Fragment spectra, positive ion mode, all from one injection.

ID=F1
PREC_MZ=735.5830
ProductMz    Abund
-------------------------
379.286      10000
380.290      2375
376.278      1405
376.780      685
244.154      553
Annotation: Best ion formula, uncertain: C42H80NaO8+. A better scan would help confirm this. Observed at 8.2 min.

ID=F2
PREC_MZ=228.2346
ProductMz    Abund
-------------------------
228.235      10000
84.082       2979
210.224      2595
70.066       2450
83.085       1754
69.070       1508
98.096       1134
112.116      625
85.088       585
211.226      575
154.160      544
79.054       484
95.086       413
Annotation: Neutral losses: H2O to 210.224. Ranked ion formulas (unconfirmed): C14H30NO+ (score 0.90, explains 88%). The first would be C14H29NO as [M+H]+. Assuming C14H30NO+: peaks explained: 210.224 C14H28N+, 98.096 C6H12N+, 84.082 C5H10N+, 83.085 C6H11+, 70.066 C4H8N+, 69.070 C5H9+. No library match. Observed at 8.3 min.

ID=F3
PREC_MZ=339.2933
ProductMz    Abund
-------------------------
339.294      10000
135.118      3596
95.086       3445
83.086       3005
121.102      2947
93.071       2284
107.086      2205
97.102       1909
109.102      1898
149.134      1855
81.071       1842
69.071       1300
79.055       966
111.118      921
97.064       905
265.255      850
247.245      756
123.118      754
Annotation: By mass alone: 135.118 C10H15+, 121.102 C9H13+, 109.102 C8H13+, 107.086 C8H11+, 97.102 C7H13+, 95.086 C7H11+, 93.071 C7H9+, 83.086 C6H11+. Ranked ion formulas (unconfirmed): C21H39O3+ (score 0.27, explains 88%). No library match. Observed at 8.3 min.

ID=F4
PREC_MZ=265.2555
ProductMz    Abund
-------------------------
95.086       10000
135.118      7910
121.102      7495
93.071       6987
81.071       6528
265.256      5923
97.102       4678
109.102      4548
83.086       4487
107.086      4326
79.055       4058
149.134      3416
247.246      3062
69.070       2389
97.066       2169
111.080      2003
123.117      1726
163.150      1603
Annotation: Neutral losses: H2O to 247.246. Ranked ion formulas (unconfirmed): C18H33O+ (score 0.83, explains 89%). Assuming C18H33O+: peaks explained: 135.118 C10H15+, 121.102 C9H13+, 95.086 C7H11+. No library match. Observed at 8.3 min.

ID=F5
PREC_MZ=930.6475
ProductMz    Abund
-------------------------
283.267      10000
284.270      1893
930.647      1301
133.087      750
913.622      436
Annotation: Best ion formula, uncertain: C46H92NO17+. Much of the strong signal is not assigned to this ion. Observed at 8.4 min.

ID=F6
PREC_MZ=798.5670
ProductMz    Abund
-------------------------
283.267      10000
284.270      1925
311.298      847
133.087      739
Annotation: Peaks explained: 311.298 C20H39O2+, 133.087 C6H13O3+. C40H80NO14+; most likely C40H76O14 as [M+NH4]+. No structure assigned. Much of the strong signal is not assigned to this ion. Observed at 8.4 min.

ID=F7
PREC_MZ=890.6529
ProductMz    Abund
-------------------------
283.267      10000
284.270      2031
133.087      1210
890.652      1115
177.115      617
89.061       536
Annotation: Main product ions: 133.087 C6H13O3+, 89.061 C4H9O2+. Best ion formula, uncertain: C44H92NO16+. Much of the strong signal is not assigned to this ion. Observed at 8.4 min.

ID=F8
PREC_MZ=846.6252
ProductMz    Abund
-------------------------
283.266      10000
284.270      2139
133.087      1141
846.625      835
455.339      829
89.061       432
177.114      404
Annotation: Assigned ions: 283.266 C18H35O2+, 133.087 C6H13O3+. Likely CCCCCCCCCCCCCCCC(=O)OCCOCCOCCOCCOCCOCCOCCOCCOCCOCCOCCOCCOCCO or a close isomer (C42H84O15, [M+NH4]+). Class: Fatty Acyls. Observed at 8.5 min.
Candidates for C42H84O15 [M+NH4]+, with the chance of each: CCCCCCCCCCCCCCCC(=O)OCCOCCOCCOCCOCCOCCOCCOCCOCCOCCOCCOCCOCCO: 0.73 | other: 0.27

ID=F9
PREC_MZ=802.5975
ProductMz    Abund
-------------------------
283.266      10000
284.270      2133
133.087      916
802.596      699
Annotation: Fragments: 283.266 C18H35O2+, 133.087 C6H13O3+. Likely CCCCCCCCCCCCCCCC(=O)OCCOCCOCCOCCOCCOCCOCCOCCOCCOCCOCCOCCO or a close isomer (C40H80O14, [M+NH4]+). Class: Fatty Acyls. Observed at 8.5 min.
Candidates for C40H80O14 [M+NH4]+, with the chance of each: CCCCCCCCCCCCCCCC(=O)OCCOCCOCCOCCOCCOCCOCCOCCOCCOCCOCCOCCO: 0.72 | other: 0.28

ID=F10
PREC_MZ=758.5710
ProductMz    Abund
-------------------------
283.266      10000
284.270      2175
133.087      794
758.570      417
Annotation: Main product ions: 283.266 C18H35O2+, 133.087 C6H13O3+. Likely CCCCCCCCCCCCCCCC(=O)OCCOCCOCCOCCOCCOCCOCCOCCOCCOCCOCCO or a close isomer (C38H76O13, [M+NH4]+). Class: Fatty Acyls. Observed at 8.5 min.
Candidates for C38H76O13 [M+NH4]+, with the chance of each: CCCCCCCCCCCCCCCC(=O)OCCOCCOCCOCCOCCOCCOCCOCCOCCOCCOCCO: 0.72 | other: 0.28

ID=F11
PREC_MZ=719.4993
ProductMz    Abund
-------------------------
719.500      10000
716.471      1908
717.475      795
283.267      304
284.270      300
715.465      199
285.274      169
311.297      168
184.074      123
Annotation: Best ion formula, uncertain: C36H72NaO12+. Another ion of the same compound would help confirm this. Observed at 8.5 min.

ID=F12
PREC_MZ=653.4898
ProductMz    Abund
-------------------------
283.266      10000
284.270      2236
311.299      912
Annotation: Tentatively CCCCCCCCCCCCCCCC(=O)OCCOCCOCCOCCOCCOCCOCCOCCOCCO or a related isomer (C34H68O11, [M+H]+). Observed at 8.6 min.
Candidates for C34H68O11 [M+H]+, with the chance of each: CCCCCCCCCCCCCCCC(=O)OCCOCCOCCOCCOCCOCCOCCOCCOCCO: 0.64 | other: 0.36

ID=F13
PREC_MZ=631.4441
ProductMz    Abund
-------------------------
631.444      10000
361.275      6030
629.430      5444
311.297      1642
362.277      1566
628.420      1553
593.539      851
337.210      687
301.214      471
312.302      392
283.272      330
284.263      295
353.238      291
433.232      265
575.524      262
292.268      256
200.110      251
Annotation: Ion formula C32H64NaO10+; adduct and structure open. Another ion of the same compound would help confirm this. Observed at 8.6 min.

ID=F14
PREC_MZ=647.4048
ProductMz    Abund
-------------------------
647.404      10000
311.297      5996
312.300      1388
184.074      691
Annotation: Ranked ion formulas (unconfirmed): C33H59O12+ (score 0.11, explains 87%). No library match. Observed at 8.8 min.

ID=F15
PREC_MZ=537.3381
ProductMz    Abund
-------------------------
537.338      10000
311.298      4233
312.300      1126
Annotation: Ranked ion formulas (unconfirmed): C29H49N2O5S+ (score 0.12, explains 91%). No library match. Observed at 8.9 min.

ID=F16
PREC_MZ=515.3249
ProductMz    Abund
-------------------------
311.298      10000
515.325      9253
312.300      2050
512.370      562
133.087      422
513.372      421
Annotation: Ranked ion formulas (unconfirmed): C27H47O9+ (score 0.17, explains 82%). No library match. Observed at 8.9 min.

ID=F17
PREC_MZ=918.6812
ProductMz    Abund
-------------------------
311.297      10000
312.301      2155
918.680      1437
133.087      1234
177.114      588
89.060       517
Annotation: Tentatively CCCCCCCCCCCCCCCCCC(=O)OCCOCCOCCOCCOCCOCCOCCOCCOCCOCCOCCOCCOCCOCCO or a related isomer (C46H92O16, [M+NH4]+). Class: Fatty Acyls. Observed at 9.0 min.
Candidates for C46H92O16 [M+NH4]+, with the chance of each: CCCCCCCCCCCCCCCCCC(=O)OCCOCCOCCOCCOCCOCCOCCOCCOCCOCCOCCOCCOCCOCCO: 0.69 | other: 0.31

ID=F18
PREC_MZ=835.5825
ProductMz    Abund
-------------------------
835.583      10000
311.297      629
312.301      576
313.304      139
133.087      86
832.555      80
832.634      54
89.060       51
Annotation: Tentatively CCCCCCCCCCCCCCCCCC(=O)OCCOCCOCCOCCOCCOCCOCCOCCOCCOCCOCCOCCO or a related isomer (C42H84O14, [M+Na]+). Class: Fatty Acyls. Another ion of the same compound would help confirm this. Observed at 9.1 min.

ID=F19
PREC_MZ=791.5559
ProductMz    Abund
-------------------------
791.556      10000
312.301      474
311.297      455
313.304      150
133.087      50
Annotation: Tentatively CCCCCCCCCCCCCCCCCC(=O)OCCOCCOCCOCCOCCOCCOCCOCCOCCOCCOCCO or a related isomer (C40H80O13, [M+Na]+). Another ion of the same compound would help confirm this. Observed at 9.1 min.

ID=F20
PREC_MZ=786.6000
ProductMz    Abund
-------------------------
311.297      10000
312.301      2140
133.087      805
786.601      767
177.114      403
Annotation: Assigned ions: 311.297 C20H39O2+, 177.114 C8H17O4+, 133.087 C6H13O3+. Tentatively CCCCCCCCCCCCCCCCCC(=O)OCCOCCOCCOCCOCCOCCOCCOCCOCCOCCOCCO or a related isomer (C40H80O13, [M+NH4]+). Class: Fatty Acyls. Observed at 9.1 min.
Candidates for C40H80O13 [M+NH4]+, with the chance of each: CCCCCCCCCCCCCCCCCC(=O)OCCOCCOCCOCCOCCOCCOCCOCCOCCOCCOCCO: 0.68 | other: 0.32

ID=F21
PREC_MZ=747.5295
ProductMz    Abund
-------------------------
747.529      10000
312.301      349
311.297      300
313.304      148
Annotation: C38H76NaO12+; most likely C38H76O12 as [M+Na]+. No structure assigned. Observed at 9.1 min.
Candidates for C38H76O12 [M+Na]+, with the chance of each: CCCCCCCCCCCCCCCCCC(=O)OCCOCCOCCOCCOCCOCCOCCOCCOCCOCCO: 0.41 | other: 0.59

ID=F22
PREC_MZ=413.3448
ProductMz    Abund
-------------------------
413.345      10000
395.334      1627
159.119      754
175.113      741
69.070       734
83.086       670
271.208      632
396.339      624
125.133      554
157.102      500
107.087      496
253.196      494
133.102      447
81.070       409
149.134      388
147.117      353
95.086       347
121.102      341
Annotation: Neutral losses: H2O to 395.334. C28H45O2+; most likely C28H44O2 as [M+H]+. No structure assigned. Class: Steroids and steroid derivatives. Observed at 9.2 min.

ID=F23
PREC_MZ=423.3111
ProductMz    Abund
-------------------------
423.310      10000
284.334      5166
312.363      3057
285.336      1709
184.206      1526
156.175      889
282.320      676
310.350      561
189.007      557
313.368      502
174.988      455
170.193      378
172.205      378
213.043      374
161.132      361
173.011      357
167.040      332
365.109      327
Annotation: By mass alone: 172.205 C11H26N+, 156.175 C10H22N+. No formula scored well. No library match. Observed at 9.2 min.

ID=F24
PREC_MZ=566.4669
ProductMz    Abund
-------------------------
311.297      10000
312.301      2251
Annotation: Likely CCCCCCCCCCCCCCCCCC(=O)OCCOCCOCCOCCOCCOCCO or a close isomer (C30H60O8, [M+NH4]+). Class: Fatty Acyls. Observed at 9.2 min.
Candidates for C30H60O8 [M+NH4]+, with the chance of each: CCCCCCCCCCCCCCCCCC(=O)OCCOCCOCCOCCOCCOCCO: 0.72 | other: 0.28

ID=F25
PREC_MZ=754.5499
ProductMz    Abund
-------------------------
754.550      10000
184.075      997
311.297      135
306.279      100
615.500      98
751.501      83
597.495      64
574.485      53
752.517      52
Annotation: Ranked ion formulas (unconfirmed): C42H76NO10+ (score 0.31, explains 83%). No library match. Observed at 9.3 min.

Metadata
Source given for the study: food metagenome
Mass spectrometer: maXis
Preparation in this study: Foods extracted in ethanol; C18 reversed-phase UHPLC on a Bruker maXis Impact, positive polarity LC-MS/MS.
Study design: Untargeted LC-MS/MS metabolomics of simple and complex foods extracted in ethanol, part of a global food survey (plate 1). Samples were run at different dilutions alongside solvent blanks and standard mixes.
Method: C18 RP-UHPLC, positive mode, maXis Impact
Material: food
Dose: 10x dilution
Extract: ethanol
Data set: FOOD Project - Plate 1
